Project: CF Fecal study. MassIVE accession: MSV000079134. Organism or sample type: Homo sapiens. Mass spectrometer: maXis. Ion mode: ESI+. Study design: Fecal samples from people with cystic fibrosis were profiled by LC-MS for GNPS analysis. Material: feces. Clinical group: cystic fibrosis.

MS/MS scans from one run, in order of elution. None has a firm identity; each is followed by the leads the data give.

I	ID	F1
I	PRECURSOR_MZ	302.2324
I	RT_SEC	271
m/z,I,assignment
144.1026,0.05,
153.0164,0.03,
159.1348,0.02,
243.1591,0.20,C13H23O4+ (loss of C3H9N)
244.1635,0.03,
300.2940,0.02,
302.2317,1.00,C16H32NO4+ precursor
$$$$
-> Ion formula C16H32NO4+; adduct and structure open. Likely class: Fatty Acyls. A better scan would help confirm this.

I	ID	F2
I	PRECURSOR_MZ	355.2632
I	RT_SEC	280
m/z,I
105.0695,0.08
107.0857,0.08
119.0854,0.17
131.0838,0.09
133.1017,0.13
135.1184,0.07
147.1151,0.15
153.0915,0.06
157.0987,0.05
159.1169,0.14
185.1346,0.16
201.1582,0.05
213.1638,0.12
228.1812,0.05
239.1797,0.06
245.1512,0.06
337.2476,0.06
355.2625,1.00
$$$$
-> Ion formula C24H35O2+; adduct and structure open. Possibly formed in the source.

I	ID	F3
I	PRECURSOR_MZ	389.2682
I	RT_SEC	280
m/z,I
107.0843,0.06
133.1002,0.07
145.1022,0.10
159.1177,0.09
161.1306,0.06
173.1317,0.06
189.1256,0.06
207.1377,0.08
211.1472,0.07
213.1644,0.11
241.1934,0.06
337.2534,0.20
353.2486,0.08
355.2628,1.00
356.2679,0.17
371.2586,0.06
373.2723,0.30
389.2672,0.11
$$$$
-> Ion formula C24H37O4+; adduct and structure open.

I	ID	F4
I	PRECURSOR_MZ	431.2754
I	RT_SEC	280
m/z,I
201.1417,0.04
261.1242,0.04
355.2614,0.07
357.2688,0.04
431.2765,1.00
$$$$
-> Best ion formula, uncertain: C24H40NaO5+. A better scan would help confirm this.

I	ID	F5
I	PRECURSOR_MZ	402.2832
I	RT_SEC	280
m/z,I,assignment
91.0506,0.04,
95.0848,0.08,C7H11+
111.0806,0.06,C7H11O+
121.0997,0.08,
137.1329,0.11,C10H17+
144.1016,0.12,C7H14NO2+
155.1456,0.08,
163.1507,0.06,
175.1438,0.06,
402.2847,1.00,C21H40NO6+ precursor
$$$$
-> Best ion formula, uncertain: C21H40NO6+. A better scan would help confirm this.

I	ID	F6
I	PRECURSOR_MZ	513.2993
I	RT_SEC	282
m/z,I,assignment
105.0693,0.03,C8H9+
119.0876,0.06,
130.0842,0.07,
144.0997,0.15,
145.1047,0.05,
147.0746,0.04,
147.1174,0.06,C11H15+
157.1042,0.03,C9H17S+
162.1080,0.05,
177.0542,0.07,C10H9O3+
183.0617,0.05,C4H11N2O6+
189.1622,0.03,C14H21+
243.1413,0.06,C13H23O2S+
333.2036,0.05,C20H29O4+ (loss of C6H16N2O2S)
355.2654,0.03,C21H39O2S+ (loss of C5H6N2O4)
513.2996,1.00,C26H45N2O6S+ precursor
$$$$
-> Best ion formula, uncertain: C26H45N2O6S+.

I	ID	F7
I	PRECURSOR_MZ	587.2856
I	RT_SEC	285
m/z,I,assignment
297.1204,0.17,
331.1667,0.18,
344.1747,0.31,C22H22N3O+
345.1824,0.12,
346.1868,0.23,C19H26N2O4+•
347.1923,0.11,
355.2607,0.28,
360.2027,0.13,C20H28N2O4+•
373.2721,0.13,
390.1811,0.17,C23H24N3O3+ (loss of C10H15NO3)
404.1951,0.44,C24H26N3O3+ (loss of C9H13NO3)
405.1963,0.13,
419.2197,0.11,
462.2018,0.58,C26H28N3O5+ (loss of C7H11NO)
463.2090,0.37,C28H31O6+ (loss of C5H8N4)
465.2136,0.11,
585.2702,0.21,
587.2864,1.00,C33H39N4O6+ precursor
$$$$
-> Ion C33H39N4O6+, likely [M+H]+ of C33H38N4O6; structure open.
Candidates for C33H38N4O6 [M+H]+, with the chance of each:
- C=CC1=C(C)C(=O)NC1=CC1=NC(=Cc2[nH]c(CC3NC(=O)C(CC)=C3C)c(C)c2CCC(=O)O)C(CCC(=O)O)=C1C (in silico) (0.12)
- something else (0.88)

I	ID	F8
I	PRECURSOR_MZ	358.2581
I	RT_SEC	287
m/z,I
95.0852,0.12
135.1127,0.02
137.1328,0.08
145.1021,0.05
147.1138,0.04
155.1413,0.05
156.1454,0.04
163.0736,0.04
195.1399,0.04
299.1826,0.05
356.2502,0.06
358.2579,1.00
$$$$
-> Best ion formula, uncertain: C19H36NO5+. A better scan would help confirm this.

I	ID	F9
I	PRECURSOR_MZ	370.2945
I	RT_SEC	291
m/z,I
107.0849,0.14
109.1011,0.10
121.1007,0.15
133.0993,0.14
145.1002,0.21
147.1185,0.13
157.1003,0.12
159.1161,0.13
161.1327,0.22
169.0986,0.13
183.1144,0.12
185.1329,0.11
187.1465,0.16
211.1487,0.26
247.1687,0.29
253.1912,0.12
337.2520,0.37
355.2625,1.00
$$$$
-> Low-mass fragments fit 161.1327 C12H17+, 159.1161 C12H15+, 157.1003 C12H13+, 145.1002 C11H13+, 121.1007 C9H13+, 109.1011 C8H13+, 107.0849 C8H11+. Formula: undetermined. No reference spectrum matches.

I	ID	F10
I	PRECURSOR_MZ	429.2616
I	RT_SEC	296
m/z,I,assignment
129.0713,0.02,
133.0981,0.02,
145.1022,0.03,
149.0234,0.02,C8H5O3+
157.1005,0.01,C12H13+
185.1332,0.02,C14H17+
207.0641,0.03,C11H11O4+
291.2290,0.06,C17H32NaO2+ (loss of C7H6O3)
309.2379,0.02,C17H34NaO3+ (loss of C7H4O2)
327.0411,0.02,
335.2301,0.01,
353.2434,0.03,C22H34NaO2+ (loss of C2H4O3)
355.2597,0.02,C22H36NaO2+ (loss of C2H2O3)
356.2580,0.02,
373.2663,0.03,
412.2478,0.02,
426.7621,0.02,
429.2621,1.00,C24H38NaO5+ precursor
$$$$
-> Best ion formula, uncertain: C24H38NaO5+.

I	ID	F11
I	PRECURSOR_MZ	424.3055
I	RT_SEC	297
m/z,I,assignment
145.1000,0.09,C11H13+
183.1161,0.09,C14H15+
209.1297,0.08,
213.1631,0.08,C16H21+
225.1634,0.08,C17H21+ (loss of C7H21NO5)
235.1493,0.11,
243.1373,0.16,
245.1538,0.10,
271.1678,0.11,
335.2370,0.22,C24H31O+ (loss of H11NO4)
336.2406,0.09,
353.2478,1.00,C24H33O2+ (loss of H9NO3)
354.2492,0.19,
371.2574,0.43,C24H35O3+ (loss of 2 H2O + NH3)
372.2611,0.13,
389.2680,0.59,C24H37O4+ (loss of H2O + NH3)
390.2730,0.16,
407.2802,0.18,C24H39O5+ (loss of NH3)
$$$$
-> Tentatively 7-Ketodeoxycholic acid, CC(CCC(=O)O)C1CCC2C3C(=O)CC4CC(O)CCC4(C)C3CC(O)C12C (C24H38O5, [M+NH4]+).
Candidates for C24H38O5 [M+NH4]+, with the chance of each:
- 7-Ketodeoxycholic acid, CC(CCC(=O)O)C1CCC2C3C(=O)CC4CC(O)CCC4(C)C3CC(O)C12C (0.65)
- something else (0.35)

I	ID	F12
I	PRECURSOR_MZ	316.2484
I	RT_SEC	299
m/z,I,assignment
144.1018,0.04,C7H14NO2+ (loss of C10H20O2)
145.1018,0.02,C11H13+ (loss of C6H21NO4)
155.1429,0.05,C10H19O+ (loss of C7H15NO3)
191.1674,0.02,
247.2416,0.02,
257.1740,0.11,C14H25O4+ (loss of C3H9N)
258.1793,0.03,
259.1835,0.01,
265.2545,0.03,
297.2804,0.02,
299.2548,0.03,
316.2482,1.00,C17H34NO4+ precursor
$$$$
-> Ion formula C17H34NO4+; adduct and structure open. A better scan would help confirm this.

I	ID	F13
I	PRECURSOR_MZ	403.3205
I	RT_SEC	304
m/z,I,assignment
145.1006,0.15,C11H13+
146.1025,0.10,
157.0997,0.10,
159.1148,0.15,
171.1134,0.10,
173.1303,0.10,
175.1474,0.15,C13H19+
197.1336,0.10,
199.1496,0.11,
253.1942,0.14,
254.1980,0.17,
323.2719,0.09,C24H35+ (loss of C2H8O3)
349.2932,0.09,
367.2998,0.17,C26H39O+ (loss of 2 H2O)
385.3102,1.00,C26H41O2+ (loss of H2O)
386.3132,0.25,
387.3149,0.13,
403.3203,0.30,C26H43O3+ precursor
$$$$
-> Ion formula C26H43O3+; adduct and structure open. A better scan would help confirm this.
Candidates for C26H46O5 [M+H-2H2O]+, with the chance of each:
- CC(CCC(O)CCO)C1CCC2C3C(O)CC4CC(O)CCC4(C)C3CC(O)C12C (0.14)
- something else (0.86)

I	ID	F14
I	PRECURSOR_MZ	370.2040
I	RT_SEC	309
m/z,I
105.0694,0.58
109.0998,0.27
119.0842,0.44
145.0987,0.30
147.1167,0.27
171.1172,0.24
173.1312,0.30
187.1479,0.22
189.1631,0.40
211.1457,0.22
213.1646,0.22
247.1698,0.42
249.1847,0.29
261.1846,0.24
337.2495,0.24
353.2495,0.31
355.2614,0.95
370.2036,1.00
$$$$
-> Ion formula C19H32NO4S+; adduct and structure open. A better scan would help confirm this.

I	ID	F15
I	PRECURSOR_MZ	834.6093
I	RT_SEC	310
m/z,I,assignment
245.1527,0.02,
337.2529,0.04,
355.2649,1.00,
356.2667,0.28,
357.2703,0.04,
373.2745,0.63,C24H37O3+
374.2775,0.16,
391.2863,0.04,
426.3226,0.56,C24H44NO5+
427.3244,0.14,
428.3276,0.02,
431.2773,0.10,C26H39O5+
799.5699,0.02,
817.5839,0.36,C48H81O10+ (loss of NH3)
818.5877,0.18,C48H82O10+•
819.5898,0.05,
834.6084,0.03,C48H84NO10+ precursor
$$$$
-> Ion formula C48H84NO10+; adduct and structure open.

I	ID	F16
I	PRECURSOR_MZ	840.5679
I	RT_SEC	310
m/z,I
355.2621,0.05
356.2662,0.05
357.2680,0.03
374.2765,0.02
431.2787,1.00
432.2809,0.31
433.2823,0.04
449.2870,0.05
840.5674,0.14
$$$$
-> Best ion formula, uncertain: C48H80NaO10+. What was isolated is the M+1 isotope of that ion.

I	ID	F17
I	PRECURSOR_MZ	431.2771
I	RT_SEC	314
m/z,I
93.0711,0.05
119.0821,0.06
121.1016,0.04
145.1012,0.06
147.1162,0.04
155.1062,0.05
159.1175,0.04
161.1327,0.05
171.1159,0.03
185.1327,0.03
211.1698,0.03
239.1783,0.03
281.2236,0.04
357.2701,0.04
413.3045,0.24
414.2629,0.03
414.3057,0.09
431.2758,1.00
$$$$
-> Ion formula C24H40NaO5+; adduct and structure open. A better scan would help confirm this.

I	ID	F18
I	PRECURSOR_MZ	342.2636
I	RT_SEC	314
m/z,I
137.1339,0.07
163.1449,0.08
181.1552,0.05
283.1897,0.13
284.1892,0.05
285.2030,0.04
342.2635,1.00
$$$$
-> Best ion formula, uncertain: C19H36NO4+.

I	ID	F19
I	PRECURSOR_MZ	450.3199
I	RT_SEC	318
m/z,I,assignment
157.1005,0.11,C12H13+
159.1174,0.11,C12H15+
161.1318,0.11,C12H17+
169.0988,0.12,
171.1162,0.10,C13H15+
199.1507,0.11,
213.1636,0.11,C16H21+
225.1620,0.15,C17H21+
281.2268,0.28,
307.2407,0.39,C23H31+ (loss of C3H13NO5)
325.2521,1.00,C23H33O+ (loss of C3H11NO4)
326.2539,0.11,
343.2619,0.75,C23H35O2+ (loss of C3H9NO3)
361.2726,0.19,C23H37O3+ (loss of C3H7NO2)
381.3142,0.16,
399.3261,0.18,
414.2992,0.24,C26H40NO3+ (loss of 2 H2O)
417.3350,0.13,
$$$$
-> Best ion formula, uncertain: C26H44NO5+.

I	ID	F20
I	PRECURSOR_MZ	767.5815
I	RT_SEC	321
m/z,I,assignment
135.1174,0.05,C10H15+
155.1077,0.05,
161.1308,0.09,
175.1472,0.08,C13H19+
181.1194,0.06,
193.1214,0.05,C12H17O2+
201.1624,0.06,C15H21+
203.1759,0.06,
215.1773,0.09,
221.1543,0.05,C14H21O2+
243.2104,0.06,C18H27+
257.2285,0.05,
275.1999,0.04,C18H27O2+
339.2661,0.04,C24H35O+
357.2780,1.00,C24H37O2+
358.2823,0.26,
375.2859,0.15,
376.2970,0.07,
$$$$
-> [M+H]+ of C48H78O7; a weak lead is CC(CCC(=O)OC1CCC2(C)C(CCC3C2CC(O)C2(C)C(C(C)CCC(=O)O)CCC32)C1)C1CCC2C3CCC4CC(O)CCC4(C)C3CC(O)C12C or something close to it. Likely class: Steroids and steroid derivatives.
Candidates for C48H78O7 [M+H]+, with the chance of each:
- CC(CCC(=O)OC1CCC2(C)C(C1)CC(O)C1C2CCC2(C)C(C(C)CCC(=O)O)CCC12)C1CCC2C3C(O)CC4CC(O)CCC4(C)C3CCC12C (0.12)
- CC(CCC(=O)OC1CCC2(C)C(CCC3C2CC(O)C2(C)C(C(C)CCC(=O)O)CCC32)C1)C1CCC2C3CCC4CC(O)CCC4(C)C3CC(O)C12C (0.08)
- CC(CCC(=O)O)C1CCC2C3C(O)CC4CC(OC(=O)CCC(C)C5CCC6C7CCC8CC(O)CCC8(C)C7CC(O)C56C)CCC4(C)C3CCC12C (0.03)
- CC(CCC(=O)OC1CCC2(C)C(C1)CC(O)C1C2CCC2(C)C(C(C)CCC(=O)O)CCC12)C1CCC2C3CC(O)C4CC(O)CCC4(C)C3CCC12C (0.03)
- CC(CCC(=O)OC1CC2CC(O)CCC2(C)C2CCC3(C)C(C(C)CCC(=O)O)CCC3C12)C1CCC2C3C(O)CC4CC(O)CCC4(C)C3CCC12C (0.03)
- something else (0.71)

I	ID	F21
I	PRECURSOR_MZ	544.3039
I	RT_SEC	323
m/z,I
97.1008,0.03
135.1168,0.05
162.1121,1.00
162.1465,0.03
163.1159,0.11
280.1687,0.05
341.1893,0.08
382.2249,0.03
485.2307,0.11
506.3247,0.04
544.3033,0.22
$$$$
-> Losses from the precursor: C3H9N to 485.2307. Low-mass fragments fit 135.1168 C10H15+. Formula: undetermined. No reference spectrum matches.

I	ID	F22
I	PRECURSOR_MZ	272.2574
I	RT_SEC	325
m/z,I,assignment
105.0027,0.02,
107.0839,0.03,
135.1183,0.03,
162.1154,0.03,
188.0896,0.02,
211.1134,0.02,
224.2361,0.12,C15H30N+ (loss of CH4O2)
230.1430,0.02,
236.2370,0.05,C16H30N+ (loss of 2 H2O)
253.1481,0.05,
254.2477,1.00,C16H32NO+ (loss of H2O)
255.2513,0.30,
258.1691,0.03,
272.2541,0.03,
$$$$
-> Best ion formula, uncertain: C16H34NO2+. A better scan would help confirm this.

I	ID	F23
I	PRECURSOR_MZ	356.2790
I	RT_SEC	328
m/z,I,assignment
167.1036,0.03,
195.1705,0.03,
297.2036,0.11,C17H29O4+ (loss of C3H9N)
298.2119,0.04,
356.2790,1.00,C20H38NO4+ precursor
$$$$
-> Best ion formula, uncertain: C20H38NO4+. A better scan would help confirm this.

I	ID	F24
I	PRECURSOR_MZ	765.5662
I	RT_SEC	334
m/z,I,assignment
151.1092,0.04,
161.1317,0.09,C12H17+
181.1244,0.07,
189.1638,0.04,C14H21+
195.1354,0.05,
207.1339,0.05,
215.1763,0.05,
337.2521,0.09,C24H33O+
339.2653,0.04,
355.2628,0.24,C24H35O2+
356.2668,0.09,
357.2780,1.00,C24H37O2+
358.2805,0.26,
373.2704,0.08,
374.2760,0.05,
375.2869,0.11,C24H39O3+
391.2847,0.28,C24H39O4+
392.2855,0.10,
$$$$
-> Best ion formula, uncertain: C48H77O7+. This ion alone may not settle the call.

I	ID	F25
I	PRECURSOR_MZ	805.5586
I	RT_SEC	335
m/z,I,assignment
355.2649,0.09,
356.2671,0.05,
357.2741,0.13,C22H38NaO2+
358.2860,0.05,
373.2685,0.05,C22H38NaO3+
374.2763,0.05,
391.2797,0.07,C22H40NaO4+
392.2873,0.05,
411.2612,0.04,
413.2661,0.88,
414.2692,0.18,
414.3365,0.03,
415.2829,1.00,
416.2857,0.18,
805.5541,0.06,C48H78NaO8+ precursor
$$$$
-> Best ion formula, uncertain: C48H78NaO8+.
Candidates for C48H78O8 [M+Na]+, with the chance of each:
- CC(CCC(=O)OC1CCC2(C)C(C1)CC(O)C1C2CC(O)C2(C)C(C(C)CCC(=O)O)CCC12)C1CCC2C3CCC4CC(O)CCC4(C)C3CC(O)C12C (0.13)
- CC(CCC(=O)OC1CCC2(C)C(C1)CC(O)C1C2CC(O)C2(C)C(C(C)CCC(=O)O)CCC12)C1CCC2C3C(O)CC4CC(O)CCC4(C)C3CCC12C (0.11)
- something else (0.76)
